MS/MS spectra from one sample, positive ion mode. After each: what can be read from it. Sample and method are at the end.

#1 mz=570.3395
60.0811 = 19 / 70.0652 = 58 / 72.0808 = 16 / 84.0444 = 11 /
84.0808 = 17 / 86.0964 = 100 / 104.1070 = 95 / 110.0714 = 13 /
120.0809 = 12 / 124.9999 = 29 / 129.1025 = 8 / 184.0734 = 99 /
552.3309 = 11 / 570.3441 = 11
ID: Tentatively the lipid LPC 18:1;O3 (C26H52NO10P, [M+H]+). Observed at 148 s.
Peak assignments: m/z 60.0811 C3H10N+; m/z 70.0652 C4H8N+; m/z 72.0808 C4H10N+; m/z 84.0444 C4H6NO+; m/z 84.0808 C5H10N+; m/z 86.0964 C5H12N+; m/z 104.1070 C5H14NO+; m/z 120.0809 C8H10N+; m/z 124.9999 C2H6O4P+; m/z 184.0734 C5H15NO4P+; m/z 552.3309 C26H51NO9P+ loss of H2O; m/z 570.3441 C26H53NO10P+ (precursor)

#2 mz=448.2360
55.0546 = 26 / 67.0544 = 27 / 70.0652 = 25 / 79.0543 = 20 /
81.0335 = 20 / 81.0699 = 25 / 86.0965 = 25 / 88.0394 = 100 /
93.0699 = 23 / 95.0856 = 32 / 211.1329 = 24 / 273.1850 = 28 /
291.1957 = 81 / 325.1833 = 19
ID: Ranked ion formulas (unconfirmed): C21H38NO7S+, score 0.82. Under C21H38NO7S+: peaks explained: 325.1833 C18H29O3S+, 291.1957 C18H27O3+, 273.1850 C18H25O2+, 211.1329 C12H19O3+, 95.0856 C7H11+, 93.0699 C7H9+, 88.0394 C3H6NO2+, 86.0965 C5H12N+, 81.0699 C6H9+, 81.0335 C5H5O+, 79.0543 C6H7+, 70.0652 C4H8N+, 67.0544 C5H7+, 55.0546 C4H7+. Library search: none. Observed at 150 s.

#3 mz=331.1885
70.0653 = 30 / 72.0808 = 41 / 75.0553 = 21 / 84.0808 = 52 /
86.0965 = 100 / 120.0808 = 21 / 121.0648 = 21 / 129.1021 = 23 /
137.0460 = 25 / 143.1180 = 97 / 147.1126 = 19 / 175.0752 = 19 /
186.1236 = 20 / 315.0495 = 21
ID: Small ions: 147.1126 C6H15N2O2+, 143.1180 C7H15N2O+, 137.0460 C5H5N4O+, 129.1021 C6H13N2O+, 121.0648 C8H9O+, 120.0808 C8H10N+, 86.0965 C5H12N+, 84.0808 C5H10N+, 75.0553 C2H7N2O+, 72.0808 C4H10N+, 70.0653 C4H8N+. Commonly read as 120.0808 (phenylalanine immonium), 86.0965 (leucine or isoleucine immonium), 84.0808 (lysine or pipecolate immonium), though other structures fit. Ranked ion formulas (unconfirmed): C16H23N6O2+, score 0.42. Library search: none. Observed at 153 s.

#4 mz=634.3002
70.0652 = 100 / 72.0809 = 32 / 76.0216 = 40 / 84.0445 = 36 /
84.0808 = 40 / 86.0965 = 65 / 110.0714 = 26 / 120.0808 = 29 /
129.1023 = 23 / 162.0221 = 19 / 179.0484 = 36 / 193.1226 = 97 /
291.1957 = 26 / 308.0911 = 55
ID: Small ions: 129.1023 C6H13N2O+, 120.0808 C8H10N+, 110.0714 C5H8N3+, 86.0965 C5H12N+, 84.0808 C5H10N+, 84.0445 C4H6NO+, 72.0809 C4H10N+, 70.0652 C4H8N+. Commonly read as 120.0808 (phenylalanine immonium), 110.0714 (histidine immonium), 84.0808 (lysine or pipecolate immonium), though other structures fit. Formula: undetermined. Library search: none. Observed at 153 s.

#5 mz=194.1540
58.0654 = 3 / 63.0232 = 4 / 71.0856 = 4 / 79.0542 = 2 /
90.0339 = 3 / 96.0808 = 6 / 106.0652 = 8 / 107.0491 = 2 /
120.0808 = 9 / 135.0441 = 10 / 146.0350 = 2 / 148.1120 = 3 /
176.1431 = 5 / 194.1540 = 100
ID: Composition C12H20NO+; not identified further. Observed at 155 s.
Peak assignments: m/z 58.0654 C3H8N+; m/z 63.0232 C5H3+; m/z 71.0856 C5H11+; m/z 79.0542 C6H7+; m/z 90.0339 C6H4N+; m/z 96.0808 C6H10N+ loss of C6H10O; m/z 106.0652 C7H8N+ loss of C5H12O; m/z 107.0491 C7H7O+ loss of C5H13N; m/z 120.0808 C8H10N+ loss of C4H10O; m/z 148.1120 C10H14N+ loss of C2H6O; m/z 176.1431 C12H18N+ loss of H2O; m/z 194.1540 C12H20NO+ (precursor)

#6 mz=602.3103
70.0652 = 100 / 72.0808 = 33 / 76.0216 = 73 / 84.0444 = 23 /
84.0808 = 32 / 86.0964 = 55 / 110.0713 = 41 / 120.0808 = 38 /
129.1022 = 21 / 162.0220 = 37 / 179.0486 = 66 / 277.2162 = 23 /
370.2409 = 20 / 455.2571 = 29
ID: Tentative composition C28H48N3O9S+. Observed at 156 s.
Peak assignments: m/z 70.0652 C4H8N+; m/z 72.0808 C4H10N+; m/z 76.0216 C2H6NS+; m/z 84.0444 C4H6NO+; m/z 84.0808 C5H10N+; m/z 86.0964 C5H12N+; m/z 110.0713 C5H8N3+; m/z 120.0808 C8H10N+; m/z 129.1022 C6H13N2O+; m/z 162.0220 C5H8NO3S+; m/z 277.2162 C18H29O2+; m/z 370.2409 C20H36NO3S+; m/z 455.2571 C23H39N2O5S+

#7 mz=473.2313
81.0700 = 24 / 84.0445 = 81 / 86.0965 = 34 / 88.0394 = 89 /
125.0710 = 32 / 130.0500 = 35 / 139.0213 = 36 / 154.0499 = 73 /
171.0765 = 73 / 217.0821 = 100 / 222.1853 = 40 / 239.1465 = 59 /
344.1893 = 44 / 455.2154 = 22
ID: Mass differences fit C5H7NO3 to 344.1893. Ranked ion formulas (unconfirmed): C22H37N2O7S+, score 0.57. Under C22H37N2O7S+: fragments: 344.1893 C17H30NO4S+, 239.1465 C14H23OS+, 222.1853 C14H24NO+, 217.0821 C8H13N2O5+, 171.0765 C7H11N2O3+, 154.0499 C7H8NO3+, 139.0213 C7H7OS+, 130.0500 C5H8NO3+, 125.0710 C6H9N2O+, 88.0394 C3H6NO2+, 86.0965 C5H12N+, 84.0445 C4H6NO+, 81.0700 C6H9+. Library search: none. Observed at 161 s.

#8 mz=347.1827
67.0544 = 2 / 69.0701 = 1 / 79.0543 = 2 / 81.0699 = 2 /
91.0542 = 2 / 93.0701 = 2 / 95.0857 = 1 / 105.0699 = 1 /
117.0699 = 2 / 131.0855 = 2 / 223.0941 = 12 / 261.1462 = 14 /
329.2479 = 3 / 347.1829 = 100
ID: Tentative composition C18H28NaO5+. Observed at 162 s.
Peak assignments: m/z 67.0544 C5H7+; m/z 69.0701 C5H9+; m/z 79.0543 C6H7+; m/z 81.0699 C6H9+; m/z 91.0542 C7H7+; m/z 93.0701 C7H9+; m/z 95.0857 C7H11+; m/z 105.0699 C8H9+; m/z 117.0699 C9H9+; m/z 131.0855 C10H11+; m/z 223.0941 C10H16NaO4+; m/z 261.1462 C14H22NaO3+ loss of C4H6O2; m/z 347.1829 C18H28NaO5+ (precursor)

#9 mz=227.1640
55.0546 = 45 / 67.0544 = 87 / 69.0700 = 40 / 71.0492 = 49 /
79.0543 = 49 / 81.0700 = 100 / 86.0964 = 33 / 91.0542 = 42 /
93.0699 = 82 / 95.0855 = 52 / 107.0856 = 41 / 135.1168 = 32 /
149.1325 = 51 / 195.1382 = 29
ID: Mass differences fit CH4O to 195.1382. Small ions: 149.1325 C11H17+, 135.1168 C10H15+, 107.0856 C8H11+, 95.0855 C7H11+, 93.0699 C7H9+, 81.0700 C6H9+, 79.0543 C6H7+, 71.0492 C4H7O+, 69.0700 C5H9+, 67.0544 C5H7+, 55.0546 C4H7+. Formula: undetermined. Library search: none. Observed at 166 s.

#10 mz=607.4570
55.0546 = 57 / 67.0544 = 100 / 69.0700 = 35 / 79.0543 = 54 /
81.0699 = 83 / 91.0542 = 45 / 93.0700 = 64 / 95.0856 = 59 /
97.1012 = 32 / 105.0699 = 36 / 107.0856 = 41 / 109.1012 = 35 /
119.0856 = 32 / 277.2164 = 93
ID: Ranked ion formulas (unconfirmed): C36H63O7+, score 0.86. Top candidate: [M+H]+ of C36H62O7. Under C36H63O7+: assigned ions: 277.2164 C18H29O2+, 119.0856 C9H11+, 109.1012 C8H13+, 107.0856 C8H11+, 105.0699 C8H9+, 97.1012 C7H13+, 95.0856 C7H11+, 93.0700 C7H9+, 91.0542 C7H7+, 81.0699 C6H9+, 79.0543 C6H7+, 69.0700 C5H9+, 67.0544 C5H7+, 55.0546 C4H7+. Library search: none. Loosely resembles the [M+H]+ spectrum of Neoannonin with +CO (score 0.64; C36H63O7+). Observed at 171 s.

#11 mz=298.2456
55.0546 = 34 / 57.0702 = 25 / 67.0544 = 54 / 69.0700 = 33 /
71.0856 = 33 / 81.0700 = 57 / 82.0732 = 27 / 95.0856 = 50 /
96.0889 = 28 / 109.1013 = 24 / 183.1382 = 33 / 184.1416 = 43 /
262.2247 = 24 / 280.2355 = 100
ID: Composition C18H33O3+; not identified further. The selected precursor is its M+1 isotope peak. Observed at 184 s.

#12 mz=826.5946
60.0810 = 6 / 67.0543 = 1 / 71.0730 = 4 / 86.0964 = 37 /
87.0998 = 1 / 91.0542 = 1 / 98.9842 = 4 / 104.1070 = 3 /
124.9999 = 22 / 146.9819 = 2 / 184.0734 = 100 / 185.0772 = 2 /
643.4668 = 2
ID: C46H85NO9P+; most likely C46H84NO9P as [M+H]+. No structure assigned. Observed at 217 s.
Peak assignments: m/z 60.0810 C3H10N+; m/z 86.0964 C5H12N+; m/z 124.9999 C2H6O4P+; m/z 184.0734 C5H15NO4P+

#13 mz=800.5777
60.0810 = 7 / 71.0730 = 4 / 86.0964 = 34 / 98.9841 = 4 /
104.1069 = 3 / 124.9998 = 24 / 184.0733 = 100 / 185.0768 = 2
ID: Tentative composition C44H83NO9P+. Observed at 217 s.
Peak assignments: m/z 60.0810 C3H10N+; m/z 86.0964 C5H12N+; m/z 98.9841 H4O4P+; m/z 124.9998 C2H6O4P+; m/z 184.0733 C5H15NO4P+

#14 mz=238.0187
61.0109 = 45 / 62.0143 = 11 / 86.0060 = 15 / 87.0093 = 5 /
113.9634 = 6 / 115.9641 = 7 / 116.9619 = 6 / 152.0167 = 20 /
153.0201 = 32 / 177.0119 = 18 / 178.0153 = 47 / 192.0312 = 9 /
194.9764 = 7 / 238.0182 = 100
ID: Composition C10H9N2OS2+; not identified further. The selected precursor is its M+1 isotope peak. Observed at 355 s.

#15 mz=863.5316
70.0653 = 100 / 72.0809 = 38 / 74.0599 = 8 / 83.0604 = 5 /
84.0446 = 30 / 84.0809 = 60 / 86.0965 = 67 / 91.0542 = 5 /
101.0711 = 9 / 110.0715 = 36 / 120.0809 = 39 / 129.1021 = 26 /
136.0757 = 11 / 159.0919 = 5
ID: Small ions: 136.0757 C8H10NO+, 129.1021 C6H13N2O+, 120.0809 C8H10N+, 110.0715 C5H8N3+, 101.0711 C4H9N2O+, 91.0542 C7H7+, 86.0965 C5H12N+, 84.0809 C5H10N+, 84.0446 C4H6NO+, 83.0604 C4H7N2+, 74.0599 C3H8NO+, 72.0809 C4H10N+, 70.0653 C4H8N+. Commonly read as 120.0809 (phenylalanine immonium), 110.0715 (histidine immonium), 86.0965 (leucine or isoleucine immonium), though other structures fit. Formula: undetermined. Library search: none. Observed at 355 s.

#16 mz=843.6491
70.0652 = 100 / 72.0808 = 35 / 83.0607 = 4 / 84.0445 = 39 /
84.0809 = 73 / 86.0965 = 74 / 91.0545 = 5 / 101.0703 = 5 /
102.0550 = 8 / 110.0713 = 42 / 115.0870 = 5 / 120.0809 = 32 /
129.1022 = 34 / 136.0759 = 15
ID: Small ions: 136.0759 C8H10NO+, 129.1022 C6H13N2O+, 120.0809 C8H10N+, 110.0713 C5H8N3+, 102.0550 C4H8NO2+, 86.0965 C5H12N+, 84.0809 C5H10N+, 84.0445 C4H6NO+, 72.0808 C4H10N+, 70.0652 C4H8N+. Commonly read as 120.0809 (phenylalanine immonium), 110.0713 (histidine immonium), 86.0965 (leucine or isoleucine immonium), though other structures fit. Formula: undetermined. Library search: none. Observed at 358 s.

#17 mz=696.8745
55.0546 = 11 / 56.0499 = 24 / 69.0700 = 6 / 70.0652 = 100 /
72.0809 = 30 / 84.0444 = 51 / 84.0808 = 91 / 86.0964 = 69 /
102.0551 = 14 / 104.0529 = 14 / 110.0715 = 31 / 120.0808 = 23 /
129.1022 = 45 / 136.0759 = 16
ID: Small ions: 136.0759 C8H10NO+, 129.1022 C6H13N2O+, 120.0808 C8H10N+, 110.0715 C5H8N3+, 102.0551 C4H8NO2+, 86.0964 C5H12N+, 84.0808 C5H10N+, 84.0444 C4H6NO+, 72.0809 C4H10N+, 70.0652 C4H8N+, 69.0700 C5H9+, 56.0499 C3H6N+, 55.0546 C4H7+. Commonly read as 136.0759 (tyrosine immonium), 120.0808 (phenylalanine immonium), 110.0715 (histidine immonium), though other structures fit. Formula: undetermined. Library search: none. Observed at 358 s.

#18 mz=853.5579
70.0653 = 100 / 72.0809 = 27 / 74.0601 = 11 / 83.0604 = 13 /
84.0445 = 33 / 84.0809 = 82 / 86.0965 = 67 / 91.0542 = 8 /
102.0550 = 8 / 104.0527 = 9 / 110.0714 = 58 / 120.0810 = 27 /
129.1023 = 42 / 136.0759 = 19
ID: Small ions: 136.0759 C8H10NO+, 129.1023 C6H13N2O+, 120.0810 C8H10N+, 110.0714 C5H8N3+, 102.0550 C4H8NO2+, 91.0542 C7H7+, 86.0965 C5H12N+, 84.0809 C5H10N+, 84.0445 C4H6NO+, 83.0604 C4H7N2+, 74.0601 C3H8NO+, 72.0809 C4H10N+, 70.0653 C4H8N+. Commonly read as 136.0759 (tyrosine immonium), 120.0810 (phenylalanine immonium), 110.0714 (histidine immonium), though other structures fit. Formula: undetermined. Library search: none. Observed at 369 s.

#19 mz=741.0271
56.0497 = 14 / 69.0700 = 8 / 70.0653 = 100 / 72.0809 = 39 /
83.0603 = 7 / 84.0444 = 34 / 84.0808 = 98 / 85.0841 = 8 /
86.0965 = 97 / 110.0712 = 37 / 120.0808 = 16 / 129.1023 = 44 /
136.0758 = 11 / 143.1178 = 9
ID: Small ions: 143.1178 C7H15N2O+, 136.0758 C8H10NO+, 129.1023 C6H13N2O+, 120.0808 C8H10N+, 110.0712 C5H8N3+, 86.0965 C5H12N+, 84.0808 C5H10N+, 84.0444 C4H6NO+, 83.0603 C4H7N2+, 72.0809 C4H10N+, 70.0653 C4H8N+, 69.0700 C5H9+, 56.0497 C3H6N+. Commonly read as 120.0808 (phenylalanine immonium), 110.0712 (histidine immonium), 86.0965 (leucine or isoleucine immonium), though other structures fit. Formula: undetermined. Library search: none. Observed at 373 s.

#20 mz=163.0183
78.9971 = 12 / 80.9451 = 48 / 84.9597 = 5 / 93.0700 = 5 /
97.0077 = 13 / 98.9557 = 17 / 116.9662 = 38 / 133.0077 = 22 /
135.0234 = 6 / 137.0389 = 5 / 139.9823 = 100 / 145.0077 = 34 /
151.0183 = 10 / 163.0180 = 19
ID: Mass differences fit H2O to 145.0077, CH2O to 133.0077. Formula: undetermined. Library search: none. Observed at 438 s.

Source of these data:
Sample origin: Mus musculus
MS platform: Q Exactive
Treatment: uninfected control
Health: healthy
Setting: ileum
Method: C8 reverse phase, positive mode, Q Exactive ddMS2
Material: small intestine tissue
Distance from anus: 10 cm
Time: 89 days post infection
Data set: Mice GIMap Small-Intestine Positive
MassIVE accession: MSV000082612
